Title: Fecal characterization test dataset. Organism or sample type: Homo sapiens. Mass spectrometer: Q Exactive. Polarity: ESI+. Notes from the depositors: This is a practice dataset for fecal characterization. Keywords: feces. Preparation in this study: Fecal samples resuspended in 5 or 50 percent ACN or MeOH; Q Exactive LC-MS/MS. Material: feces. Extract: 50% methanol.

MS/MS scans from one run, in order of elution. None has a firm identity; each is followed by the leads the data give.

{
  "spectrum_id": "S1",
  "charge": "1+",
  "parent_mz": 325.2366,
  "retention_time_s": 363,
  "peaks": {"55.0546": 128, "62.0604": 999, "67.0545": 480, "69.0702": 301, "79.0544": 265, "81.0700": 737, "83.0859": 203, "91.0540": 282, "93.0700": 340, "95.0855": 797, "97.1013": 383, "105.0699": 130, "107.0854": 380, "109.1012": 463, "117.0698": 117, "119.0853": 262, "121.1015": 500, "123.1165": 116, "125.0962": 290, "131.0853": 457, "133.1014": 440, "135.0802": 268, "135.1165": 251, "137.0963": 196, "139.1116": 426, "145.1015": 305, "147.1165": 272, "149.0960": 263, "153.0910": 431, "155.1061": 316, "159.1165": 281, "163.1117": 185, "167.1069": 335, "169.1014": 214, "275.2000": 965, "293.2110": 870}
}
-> Ion C19H33O4+, likely [M+H]+ of C19H32O4; structure open.
Peak formulas, by exact mass: 293.2110 C18H29O3+ | 275.2000 C18H27O2+ | 169.1014 C13H13+ | 167.1069 C10H15O2+ | 163.1117 C11H15O+ | 159.1165 C12H15+ | 155.1061 C9H15O2+ | 153.0910 C9H13O2+ | 149.0960 C10H13O+ | 147.1165 C11H15+ | 145.1015 C11H13+ | 139.1116 C9H15O+ | 137.0963 C9H13O+ | 135.1165 C10H15+ | 135.0802 C9H11O+ | 133.1014 C10H13+ | 131.0853 C10H11+ | 125.0962 C8H13O+ | 123.1165 C9H15+ | 121.1015 C9H13+ | 119.0853 C9H11+ | 117.0698 C9H9+ | 109.1012 C8H13+ | 107.0854 C8H11+ | 105.0699 C8H9+ | 97.1013 C7H13+ | 95.0855 C7H11+ | 93.0700 C7H9+ | 91.0540 C7H7+ | 83.0859 C6H11+ | 81.0700 C6H9+ | 79.0544 C6H7+ | 69.0702 C5H9+ | 67.0545 C5H7+ | 55.0546 C4H7+

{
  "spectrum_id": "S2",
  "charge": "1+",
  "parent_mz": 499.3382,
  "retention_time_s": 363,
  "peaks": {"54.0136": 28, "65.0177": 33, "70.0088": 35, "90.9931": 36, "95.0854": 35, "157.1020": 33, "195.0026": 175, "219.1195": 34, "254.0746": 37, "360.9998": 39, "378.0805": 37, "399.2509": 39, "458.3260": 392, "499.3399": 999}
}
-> Best ion formula, uncertain: C29H48NaO5+. This scan alone may not settle the call.

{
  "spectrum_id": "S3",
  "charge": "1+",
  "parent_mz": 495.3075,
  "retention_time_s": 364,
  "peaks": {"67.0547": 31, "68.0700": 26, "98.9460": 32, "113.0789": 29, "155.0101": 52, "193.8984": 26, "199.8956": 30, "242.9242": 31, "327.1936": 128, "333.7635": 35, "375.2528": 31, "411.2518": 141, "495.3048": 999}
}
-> Fragments with one fitting formula: 67.0547 C5H7+. Candidate ion formulas, none certain: C24H48O8P+ (score 0.35, explains 52%). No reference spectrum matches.

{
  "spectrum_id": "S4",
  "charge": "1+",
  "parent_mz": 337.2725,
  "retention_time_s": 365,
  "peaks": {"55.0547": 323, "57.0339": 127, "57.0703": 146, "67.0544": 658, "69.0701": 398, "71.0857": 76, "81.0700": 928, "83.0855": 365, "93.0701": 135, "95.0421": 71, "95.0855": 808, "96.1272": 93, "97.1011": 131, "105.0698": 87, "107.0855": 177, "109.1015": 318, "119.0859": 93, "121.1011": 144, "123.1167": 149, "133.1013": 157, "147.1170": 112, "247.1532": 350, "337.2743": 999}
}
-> Probably MG 18:2, C21H38O4, as [M+H-H2O]+.
Peak formulas, by exact mass: 337.2743 precursor | 147.1170 C11H15+ | 133.1013 C10H13+ | 123.1167 C9H15+ | 121.1011 C9H13+ | 119.0859 C9H11+ | 109.1015 C8H13+ | 107.0855 C8H11+ | 105.0698 C8H9+ | 97.1011 C7H13+ | 95.0855 C7H11+ | 93.0701 C7H9+ | 83.0855 C6H11+ | 81.0700 C6H9+ | 71.0857 C5H11+ | 69.0701 C5H9+ | 67.0544 C5H7+ | 57.0703 C4H9+ | 57.0339 C3H5O+ | 55.0547 C4H7+

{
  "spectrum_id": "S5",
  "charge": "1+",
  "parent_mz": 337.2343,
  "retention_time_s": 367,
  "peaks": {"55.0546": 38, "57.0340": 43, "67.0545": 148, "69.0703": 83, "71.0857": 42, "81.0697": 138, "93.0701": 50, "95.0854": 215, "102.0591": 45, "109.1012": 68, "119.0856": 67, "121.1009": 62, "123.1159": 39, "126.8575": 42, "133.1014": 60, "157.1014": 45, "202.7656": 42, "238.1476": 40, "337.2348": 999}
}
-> Best ion formula, uncertain: C18H34NaO4+.
Peak formulas, by exact mass: 337.2348 precursor | 157.1014 C12H13+ | 133.1014 C10H13+ | 123.1159 C9H15+ | 121.1009 C9H13+ | 119.0856 C9H11+ | 109.1012 C8H13+ | 95.0854 C7H11+ | 93.0701 C7H9+ | 81.0697 C6H9+ | 71.0857 C5H11+ | 69.0703 C5H9+ | 67.0545 C5H7+ | 57.0340 C3H5O+ | 55.0546 C4H7+

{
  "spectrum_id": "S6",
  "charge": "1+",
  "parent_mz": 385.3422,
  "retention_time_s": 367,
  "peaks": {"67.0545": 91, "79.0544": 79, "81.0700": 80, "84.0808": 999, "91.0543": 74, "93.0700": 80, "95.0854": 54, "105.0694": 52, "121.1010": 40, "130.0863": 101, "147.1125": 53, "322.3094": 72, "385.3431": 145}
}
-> Ion C22H45N2O3+, likely [M+H]+ of C22H44N2O3; structure open. Likely class: Carboxylic acids and derivatives.
Possible structures for C22H44N2O3 [M+H]+ (probability): 2-amino-6-(hexadecanoylamino)hexanoic acid, CCCCCCCCCCCCCCCC(=O)NCCCCC(N)C(=O)O: 0.14 | other: 0.86
Peak formulas, by exact mass: 385.3431 precursor | 322.3094 C21H40NO+ | 147.1125 C6H15N2O2+ | 130.0863 C6H12NO2+ | 121.1010 C9H13+ | 105.0694 C8H9+ | 95.0854 C7H11+ | 93.0700 C7H9+ | 91.0543 C7H7+ | 84.0808 C5H10N+ | 81.0700 C6H9+ | 79.0544 C6H7+ | 67.0545 C5H7+

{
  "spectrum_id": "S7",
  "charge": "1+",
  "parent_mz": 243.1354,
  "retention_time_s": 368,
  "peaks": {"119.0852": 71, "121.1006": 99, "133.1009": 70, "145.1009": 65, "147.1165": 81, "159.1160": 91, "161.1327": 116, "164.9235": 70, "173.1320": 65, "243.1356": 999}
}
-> Ion C14H20NaO2+, likely [M+Na]+ of C14H20O2; structure open. Another ion of the same compound would help confirm this.
Peak formulas, by exact mass: 243.1356 precursor | 173.1320 C13H17+ | 161.1327 C12H17+ | 159.1160 C12H15+ | 147.1165 C11H15+ | 145.1009 C11H13+ | 133.1009 C10H13+ | 121.1006 C9H13+ | 119.0852 C9H11+

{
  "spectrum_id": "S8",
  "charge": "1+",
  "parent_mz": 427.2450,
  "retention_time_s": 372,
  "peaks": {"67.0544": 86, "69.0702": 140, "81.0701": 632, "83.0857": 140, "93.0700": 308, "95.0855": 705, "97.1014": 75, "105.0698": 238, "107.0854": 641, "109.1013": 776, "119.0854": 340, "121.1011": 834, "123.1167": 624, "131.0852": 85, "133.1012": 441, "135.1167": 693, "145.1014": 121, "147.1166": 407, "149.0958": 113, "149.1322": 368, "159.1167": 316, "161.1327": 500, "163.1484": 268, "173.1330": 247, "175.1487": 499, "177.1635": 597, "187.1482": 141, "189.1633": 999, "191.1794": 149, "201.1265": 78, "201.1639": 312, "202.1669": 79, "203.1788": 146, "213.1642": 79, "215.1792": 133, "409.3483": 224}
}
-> Fragments with one fitting formula: 173.1330 C13H17+, 163.1484 C12H19+, 161.1327 C12H17+, 159.1167 C12H15+, 149.1322 C11H17+, 149.0958 C10H13O+, 147.1166 C11H15+, 145.1014 C11H13+, 135.1167 C10H15+, 133.1012 C10H13+, 131.0852 C10H11+, 123.1167 C9H15+, 121.1011 C9H13+, 119.0854 C9H11+, 109.1013 C8H13+, 107.0854 C8H11+, 105.0698 C8H9+, 97.1014 C7H13+, 95.0855 C7H11+, 93.0700 C7H9+, 83.0857 C6H11+, 81.0701 C6H9+, 69.0702 C5H9+, 67.0544 C5H7+. Candidate ion formulas, none certain: C19H40O8P+ (score 0.22, explains 100%); C24H36NaO5+ (score 0.12, explains 100%). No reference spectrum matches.

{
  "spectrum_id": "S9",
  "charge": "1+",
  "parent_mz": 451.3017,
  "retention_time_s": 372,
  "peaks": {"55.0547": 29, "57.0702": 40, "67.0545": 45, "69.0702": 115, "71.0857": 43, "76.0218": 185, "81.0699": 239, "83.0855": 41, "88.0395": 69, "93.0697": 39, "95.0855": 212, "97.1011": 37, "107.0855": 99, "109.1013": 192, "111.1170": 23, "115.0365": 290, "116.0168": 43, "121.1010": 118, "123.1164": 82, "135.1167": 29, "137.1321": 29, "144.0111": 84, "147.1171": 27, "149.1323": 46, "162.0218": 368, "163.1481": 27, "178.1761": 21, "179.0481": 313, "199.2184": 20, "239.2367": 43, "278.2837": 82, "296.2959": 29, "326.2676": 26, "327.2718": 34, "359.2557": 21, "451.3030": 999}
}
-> Fragments with one fitting formula: 163.1481 C12H19+, 149.1323 C11H17+, 147.1171 C11H15+, 137.1321 C10H17+, 135.1167 C10H15+, 123.1164 C9H15+, 121.1010 C9H13+, 111.1170 C8H15+, 109.1013 C8H13+, 107.0855 C8H11+, 97.1011 C7H13+, 95.0855 C7H11+, 93.0697 C7H9+, 88.0395 C3H6NO2+, 83.0855 C6H11+, 81.0699 C6H9+, 71.0857 C5H11+, 69.0702 C5H9+, 67.0545 C5H7+, 57.0702 C4H9+, 55.0547 C4H7+. Formula: undetermined. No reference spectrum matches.

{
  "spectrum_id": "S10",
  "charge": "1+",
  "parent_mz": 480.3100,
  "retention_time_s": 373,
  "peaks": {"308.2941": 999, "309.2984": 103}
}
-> [M+H]+ of C23H46NO7P; a weak lead is GP-NAE 18:1, CCCCCCCCC=CCCCCCCCC(=O)NCCOP(=O)(O)OCC(O)CO or something close to it. Likely class: Glycerophospholipids.
Possible structures for C23H46NO7P [M+H]+ (probability): GP-NAE 18:1, CCCCCCCCC=CCCCCCCCC(=O)NCCOP(=O)(O)OCC(O)CO: 0.59 | other: 0.41
Peak formulas, by exact mass: 308.2941 C20H38NO+

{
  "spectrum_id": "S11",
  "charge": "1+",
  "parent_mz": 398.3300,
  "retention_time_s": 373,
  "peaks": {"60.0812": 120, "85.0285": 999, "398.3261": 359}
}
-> Fragments with one fitting formula: 85.0285 C4H5O2+, 60.0812 C3H10N+. Formula: undetermined. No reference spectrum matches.

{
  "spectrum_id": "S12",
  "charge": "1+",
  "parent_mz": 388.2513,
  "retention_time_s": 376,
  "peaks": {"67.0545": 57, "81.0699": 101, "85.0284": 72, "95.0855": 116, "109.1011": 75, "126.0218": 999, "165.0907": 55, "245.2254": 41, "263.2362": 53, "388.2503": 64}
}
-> Probably FA 18:2 amide of taurine, C20H37NO4S, as [M+H]+.
Peak formulas, by exact mass: 388.2503 precursor | 263.2362 C18H31O+ | 245.2254 C18H29+ | 165.0907 C10H13O2+ | 126.0218 C2H8NO3S+ | 109.1011 C8H13+ | 95.0855 C7H11+ | 85.0284 C4H5O2+ | 81.0699 C6H9+ | 67.0545 C5H7+

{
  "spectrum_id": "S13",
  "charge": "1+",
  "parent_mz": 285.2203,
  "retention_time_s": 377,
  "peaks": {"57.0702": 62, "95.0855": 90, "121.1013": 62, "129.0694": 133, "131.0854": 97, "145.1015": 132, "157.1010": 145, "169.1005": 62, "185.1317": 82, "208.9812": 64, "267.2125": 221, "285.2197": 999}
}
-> Composition C20H29O+; not identified further.
Peak formulas, by exact mass: 285.2197 precursor | 185.1317 C14H17+ | 169.1005 C13H13+ | 157.1010 C12H13+ | 145.1015 C11H13+ | 131.0854 C10H11+ | 129.0694 C10H9+ | 121.1013 C9H13+ | 95.0855 C7H11+ | 57.0702 C4H9+

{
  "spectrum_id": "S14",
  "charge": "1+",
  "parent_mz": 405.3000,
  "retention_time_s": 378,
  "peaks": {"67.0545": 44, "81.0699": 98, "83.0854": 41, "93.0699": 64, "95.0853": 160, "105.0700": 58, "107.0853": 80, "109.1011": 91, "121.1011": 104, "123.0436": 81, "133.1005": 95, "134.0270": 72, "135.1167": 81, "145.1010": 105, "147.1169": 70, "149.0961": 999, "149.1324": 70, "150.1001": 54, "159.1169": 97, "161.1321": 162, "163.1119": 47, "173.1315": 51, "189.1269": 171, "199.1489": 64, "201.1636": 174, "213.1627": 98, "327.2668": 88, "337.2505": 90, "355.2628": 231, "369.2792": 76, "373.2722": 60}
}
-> Best ion formula, uncertain: C25H41O4+.
Peak formulas, by exact mass: 373.2722 C24H37O3+ | 369.2792 C25H37O2+ | 355.2628 C24H35O2+ | 327.2668 C23H35O+ | 201.1636 C15H21+ | 199.1489 C15H19+ | 189.1269 C13H17O+ | 173.1315 C13H17+ | 163.1119 C11H15O+ | 161.1321 C12H17+ | 159.1169 C12H15+ | 149.1324 C11H17+ | 149.0961 C10H13O+ | 147.1169 C11H15+ | 145.1010 C11H13+ | 135.1167 C10H15+ | 133.1005 C10H13+ | 123.0436 C7H7O2+ | 121.1011 C9H13+ | 109.1011 C8H13+ | 107.0853 C8H11+ | 105.0700 C8H9+ | 95.0853 C7H11+ | 93.0699 C7H9+ | 83.0854 C6H11+ | 81.0699 C6H9+ | 67.0545 C5H7+

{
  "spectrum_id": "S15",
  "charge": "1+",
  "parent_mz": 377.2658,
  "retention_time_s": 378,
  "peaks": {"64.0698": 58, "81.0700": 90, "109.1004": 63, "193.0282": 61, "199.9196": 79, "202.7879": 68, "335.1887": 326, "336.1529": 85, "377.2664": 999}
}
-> Fragments with one fitting formula: 109.1004 C8H13+, 81.0700 C6H9+. Formula: undetermined. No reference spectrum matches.

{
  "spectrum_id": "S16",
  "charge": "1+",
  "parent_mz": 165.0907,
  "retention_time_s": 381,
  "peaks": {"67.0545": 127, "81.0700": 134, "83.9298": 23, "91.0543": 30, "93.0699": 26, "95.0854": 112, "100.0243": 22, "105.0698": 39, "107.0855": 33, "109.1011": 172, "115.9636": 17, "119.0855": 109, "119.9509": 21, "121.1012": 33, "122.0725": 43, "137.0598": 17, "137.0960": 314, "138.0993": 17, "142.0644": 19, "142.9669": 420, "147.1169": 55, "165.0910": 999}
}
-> Composition C10H13O2+; not identified further.
Peak formulas, by exact mass: 165.0910 precursor | 137.0960 C9H13O+ | 137.0598 C8H9O2+ | 122.0725 C8H10O+• | 121.1012 C9H13+ | 119.0855 C9H11+ | 109.1011 C8H13+ | 107.0855 C8H11+ | 105.0698 C8H9+ | 95.0854 C7H11+ | 93.0699 C7H9+ | 91.0543 C7H7+ | 81.0700 C6H9+ | 67.0545 C5H7+
